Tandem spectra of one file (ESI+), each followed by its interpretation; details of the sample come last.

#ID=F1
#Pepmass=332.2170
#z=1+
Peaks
(69.070, 3)
(72.081, 40) C4H10N+
(84.044, 10) C4H6NO+
(86.096, 100) C5H12N+
(102.055, 9) C4H8NO2+
(132.102, 6) C6H14NO2+
(173.092, 6) C7H13N2O3+
(185.164, 30) C10H21N2O+
(199.180, 7) C11H23N2O+
(201.087, 8) C8H13N2O4+
(213.159, 18) C11H21N2O2+
(215.138, 4) C10H19N2O3+
(227.175, 4) C12H23N2O2+
(243.133, 6) C11H19N2O4+ (C4H11NO lost)
END
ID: Likely formula C15H29N3O5 ([M+H]+, ion C15H30N3O5+). Likely class: Polypeptides. Retention 1.2 min.
Structure candidates for C15H29N3O5 [M+H]+, most likely first: Ile-Ile-Ser, CCC(C)C(N)C(=O)NC(C(=O)NC(CO)C(=O)O)C(C)CC 9% | Ile-Leu-Ser, CCC(C)C(N)C(=O)NC(CC(C)C)C(=O)NC(CO)C(=O)O 8% | Leu-Ile-Ser, CCC(C)C(NC(=O)C(N)CC(C)C)C(=O)NC(CO)C(=O)O 7% | Leu-Leu-Ser, CC(C)CC(N)C(=O)NC(CC(C)C)C(=O)NC(CO)C(=O)O 5% | not listed 71%

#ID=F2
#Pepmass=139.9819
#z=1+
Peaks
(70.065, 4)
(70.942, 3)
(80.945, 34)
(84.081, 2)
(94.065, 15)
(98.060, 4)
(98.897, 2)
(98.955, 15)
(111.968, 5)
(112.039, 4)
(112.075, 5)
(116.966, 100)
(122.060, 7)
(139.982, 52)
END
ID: Likely inorganic or metal-containing ion. Retention 1.2 min.

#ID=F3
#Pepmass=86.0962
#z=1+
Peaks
(53.002, 2)
(56.050, 1)
(56.965, 1)
(57.057, 2)
(58.065, 2) C3H8N+ (C2H4 lost)
(68.049, 1)
(69.033, 2)
(69.070, 14) C5H9+ (NH3 lost)
(86.096, 100) C5H12N+ (precursor)
END
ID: Likely formula C5H11N ([M+H]+, ion C5H12N+). Retention 1.3 min.
Structure candidates for C5H11N [M+H]+, most likely first: pentan-2-imine, CCCC(C)=N 7% | Piperidine, C1CCNCC1 7% | not listed 86%

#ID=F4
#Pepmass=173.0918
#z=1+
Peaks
(67.054, 56) C5H7+
(70.065, 69) C4H8N+
(84.044, 53) C4H6NO+ (C3H7NO2 lost)
(84.081, 61) C5H10N+ (C2H3NO3 lost)
(86.096, 63) C5H12N+ (C2HNO3 lost)
(90.903, 55)
(102.055, 43) C4H8NO2+ (C3H5NO lost)
(109.101, 45)
(116.966, 48)
(128.107, 46)
(131.930, 46)
(142.982, 100)
(149.940, 50)
(154.981, 55)
END
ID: Likely formula C7H12N2O3 ([M+H]+, ion C7H13N2O3+). Retention 1.3 min.

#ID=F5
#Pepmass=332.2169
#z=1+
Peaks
(69.070, 4) C5H9+
(72.081, 24) C4H10N+
(84.044, 10) C4H6NO+
(86.096, 100) C5H12N+
(102.055, 9) C4H8NO2+
(132.102, 10) C6H14NO2+
(155.081, 5) C7H11N2O2+
(173.092, 8) C7H13N2O3+
(185.164, 16) C10H21N2O+
(199.180, 14) C11H23N2O+
(201.087, 7) C8H13N2O4+
(203.139, 3)
(213.159, 10) C11H21N2O2+
(227.175, 7) C12H23N2O2+
END
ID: Likely formula C15H29N3O5 ([M+H]+, ion C15H30N3O5+). Likely class: Polypeptides. Retention 1.4 min.
Structure candidates for C15H29N3O5 [M+H]+, most likely first: Ile-Ile-Ser, CCC(C)C(N)C(=O)NC(C(=O)NC(CO)C(=O)O)C(C)CC 9% | Ile-Leu-Ser, CCC(C)C(N)C(=O)NC(CC(C)C)C(=O)NC(CO)C(=O)O 8% | Leu-Ile-Ser, CCC(C)C(NC(=O)C(N)CC(C)C)C(=O)NC(CO)C(=O)O 7% | Leu-Leu-Ser, CC(C)CC(N)C(=O)NC(CC(C)C)C(=O)NC(CO)C(=O)O 5% | not listed 71%

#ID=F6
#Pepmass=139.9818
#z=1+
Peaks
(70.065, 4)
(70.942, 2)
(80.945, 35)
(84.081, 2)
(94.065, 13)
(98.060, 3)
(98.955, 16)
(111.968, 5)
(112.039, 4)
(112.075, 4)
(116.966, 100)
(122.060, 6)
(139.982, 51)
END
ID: Likely inorganic or metal-containing ion. Retention 1.4 min.

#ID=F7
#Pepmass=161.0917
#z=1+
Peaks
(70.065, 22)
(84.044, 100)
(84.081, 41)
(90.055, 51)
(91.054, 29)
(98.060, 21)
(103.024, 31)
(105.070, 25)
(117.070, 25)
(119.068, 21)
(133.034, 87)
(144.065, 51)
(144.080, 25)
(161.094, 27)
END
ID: Likely formula C6H12N2O3 ([M+H]+, ion C6H13N2O3+). Retention 1.4 min.

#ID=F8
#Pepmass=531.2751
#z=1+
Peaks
(70.065, 92) C4H8N+
(72.081, 55) C4H10N+
(84.044, 41) C4H6NO+
(84.081, 100) C5H10N+
(86.096, 94) C5H12N+
(101.071, 15) C4H9N2O+
(102.055, 14) C4H8NO2+
(129.102, 66) C6H13N2O+
(130.049, 15) C5H8NO3+
(136.075, 9) C8H10NO+
(143.118, 16) C7H15N2O+
(147.076, 10) C5H11N2O3+
(173.128, 11) C8H17N2O2+
(201.123, 9) C9H17N2O3+
END
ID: Tentative composition C22H39N6O9+. This ion alone may not settle the call. Retention 1.4 min.

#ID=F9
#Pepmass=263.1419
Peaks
(56.050, 7) C3H6N+
(61.011, 3)
(69.070, 10) C5H9+
(70.065, 14) C4H8N+
(81.070, 2)
(86.096, 100) C5H12N+
(95.085, 2)
(104.053, 9) C4H10NS+
(133.031, 2)
(150.058, 11) C5H12NO2S+
(263.141, 11) C11H23N2O3S+ (precursor)
END
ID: Likely formula C11H22N2O3S ([M+H]+, ion C11H23N2O3S+). Likely class: Carboxylic acids and derivatives. Retention 1.4 min.
Structure candidates for C11H22N2O3S [M+H]+, most likely first: Leu-met, CSCCC(NC(=O)C(N)CC(C)C)C(=O)O 17% | H-Ile-Met-OH, CCC(C)C(N)C(=O)NC(CCSC)C(=O)O 7% | not listed 76%

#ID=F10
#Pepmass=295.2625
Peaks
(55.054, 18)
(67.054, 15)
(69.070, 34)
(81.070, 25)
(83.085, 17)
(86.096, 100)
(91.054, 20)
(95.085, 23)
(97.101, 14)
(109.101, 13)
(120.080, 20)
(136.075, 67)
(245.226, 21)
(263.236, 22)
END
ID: Precursor loses CH4O to 263.236. Fragments with one fitting formula: 109.101 C8H13+, 97.101 C7H13+, 95.085 C7H11+, 91.054 C7H7+, 86.096 C5H12N+, 83.085 C6H11+, 81.070 C6H9+, 69.070 C5H9+, 67.054 C5H7+, 55.054 C4H7+. Commonly read as 91.054 (benzyl or tropylium), 86.096 (leucine or isoleucine immonium), though other structures fit. Retention 1.4 min.

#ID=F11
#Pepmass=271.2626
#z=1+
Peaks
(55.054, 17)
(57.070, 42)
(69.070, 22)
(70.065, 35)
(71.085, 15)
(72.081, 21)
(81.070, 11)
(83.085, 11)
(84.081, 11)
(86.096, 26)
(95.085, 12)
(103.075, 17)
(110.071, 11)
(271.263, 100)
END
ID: Fragments with one fitting formula: 103.075 C5H11O2+, 83.085 C6H11+, 71.085 C5H11+, 70.065 C4H8N+, 69.070 C5H9+, 57.070 C4H9+, 55.054 C4H7+. Commonly read as 70.065 (proline immonium), though other structures fit. Retention 1.4 min.

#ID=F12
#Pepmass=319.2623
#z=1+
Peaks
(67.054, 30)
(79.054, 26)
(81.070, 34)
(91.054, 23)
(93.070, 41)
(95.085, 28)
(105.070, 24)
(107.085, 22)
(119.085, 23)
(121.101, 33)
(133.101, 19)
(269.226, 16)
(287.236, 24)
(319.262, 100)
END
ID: Precursor loses CH4O to 287.236. Fragments with one fitting formula: 133.101 C10H13+, 121.101 C9H13+, 119.085 C9H11+, 107.085 C8H11+, 105.070 C8H9+, 95.085 C7H11+, 93.070 C7H9+, 91.054 C7H7+, 81.070 C6H9+, 79.054 C6H7+, 67.054 C5H7+. Commonly read as 91.054 (benzyl or tropylium), though other structures fit. Retention 1.4 min.

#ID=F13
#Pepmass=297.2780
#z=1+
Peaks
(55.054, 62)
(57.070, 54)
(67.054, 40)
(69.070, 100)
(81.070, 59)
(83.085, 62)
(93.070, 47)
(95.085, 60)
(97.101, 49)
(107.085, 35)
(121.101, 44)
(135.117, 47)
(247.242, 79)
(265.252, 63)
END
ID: Precursor loses CH4O to 265.252. Fragments with one fitting formula: 97.101 C7H13+, 95.085 C7H11+, 93.070 C7H9+, 83.085 C6H11+, 81.070 C6H9+, 69.070 C5H9+, 67.054 C5H7+, 57.070 C4H9+, 55.054 C4H7+. Retention 1.4 min.

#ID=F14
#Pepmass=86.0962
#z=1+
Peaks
(53.002, 2)
(56.965, 1)
(57.058, 2)
(58.065, 2) C3H8N+ (C2H4 lost)
(69.033, 3)
(69.070, 13) C5H9+ (NH3 lost)
(86.096, 100) C5H12N+ (precursor)
END
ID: Likely formula C5H11N ([M+H]+, ion C5H12N+). Retention 1.5 min.
Structure candidates for C5H11N [M+H]+, most likely first: pentan-2-imine, CCCC(C)=N 7% | Piperidine, C1CCNCC1 7% | not listed 86%

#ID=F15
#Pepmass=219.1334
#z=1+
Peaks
(55.054, 7) C4H7+
(60.045, 76) C2H6NO+
(70.065, 13) C4H8N+
(72.081, 61) C4H10N+
(74.060, 13) C3H8NO+
(84.044, 5) C4H6NO+
(86.096, 100) C5H12N+
(110.071, 15)
(113.059, 6) C6H9O2+
(120.081, 32) C8H10N+ (CH9NO4 lost)
(132.102, 43) C6H14NO2+ (C3H5NO2 lost)
(173.128, 27) C8H17N2O2+ (CH2O2 lost)
(201.123, 7) C9H17N2O3+ (H2O lost)
(219.133, 21) C9H19N2O4+ (precursor)
END
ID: Likely formula C9H18N2O4 ([M+H]+, ion C9H19N2O4+). Likely class: Carboxylic acids and derivatives. Retention 1.5 min.
Structure candidates for C9H18N2O4 [M+H]+, most likely first: Serylleucine, CC(C)CC(NC(=O)C(N)CO)C(=O)O 30% | Ser-Ile, CCC(C)C(NC(=O)C(N)CO)C(=O)O 13% | not listed 57%

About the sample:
Organism: Mus musculus
Instrument: Q Exactive
Method: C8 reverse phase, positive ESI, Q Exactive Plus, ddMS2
Material: stomach tissue
Project: Mice GIMap Stomach Positive
Repository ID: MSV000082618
